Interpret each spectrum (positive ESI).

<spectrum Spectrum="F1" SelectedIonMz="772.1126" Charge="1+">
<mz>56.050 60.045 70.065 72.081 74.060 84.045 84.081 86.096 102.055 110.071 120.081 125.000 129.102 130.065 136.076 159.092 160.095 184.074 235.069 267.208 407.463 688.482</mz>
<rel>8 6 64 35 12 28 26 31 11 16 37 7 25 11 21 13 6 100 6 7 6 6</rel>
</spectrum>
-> Fragments with one fitting formula: 159.092 C10H11N2+, 136.076 C8H10NO+, 130.065 C9H8N+, 129.102 C6H13N2O+, 120.081 C8H10N+, 110.071 C5H8N3+, 102.055 C4H8NO2+, 86.096 C5H12N+, 84.081 C5H10N+, 84.045 C4H6NO+, 74.060 C3H8NO+, 72.081 C4H10N+, 70.065 C4H8N+, 60.045 C2H6NO+, 56.050 C3H6N+. Commonly read as 136.076 (tyrosine immonium), 120.081 (phenylalanine immonium), 110.071 (histidine immonium), though other structures fit. RT 506 s.

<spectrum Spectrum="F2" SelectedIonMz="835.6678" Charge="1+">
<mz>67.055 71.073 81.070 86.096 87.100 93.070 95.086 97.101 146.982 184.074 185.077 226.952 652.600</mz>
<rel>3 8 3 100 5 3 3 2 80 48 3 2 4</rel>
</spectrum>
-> Tentative composition C47H93N2NaO6P+. Estimated probability 0.65. RT 495 s.
Peak assignments: 86.096 C5H12N+; 146.982 C2H5NaO4P+

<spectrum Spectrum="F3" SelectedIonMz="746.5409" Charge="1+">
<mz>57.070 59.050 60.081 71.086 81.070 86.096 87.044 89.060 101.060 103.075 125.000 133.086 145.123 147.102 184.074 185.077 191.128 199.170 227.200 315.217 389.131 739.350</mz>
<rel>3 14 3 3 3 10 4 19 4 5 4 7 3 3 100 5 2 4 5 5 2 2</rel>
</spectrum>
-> Fragments with one fitting formula: 133.086 C6H13O3+, 103.075 C5H11O2+, 89.060 C4H9O2+, 86.096 C5H12N+, 59.050 C3H7O+. Commonly read as 89.060 (polyethylene glycol unit), though other structures fit. RT 444 s.

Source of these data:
Species: Homo sapiens
Mass spectrometer: Q Exactive
Study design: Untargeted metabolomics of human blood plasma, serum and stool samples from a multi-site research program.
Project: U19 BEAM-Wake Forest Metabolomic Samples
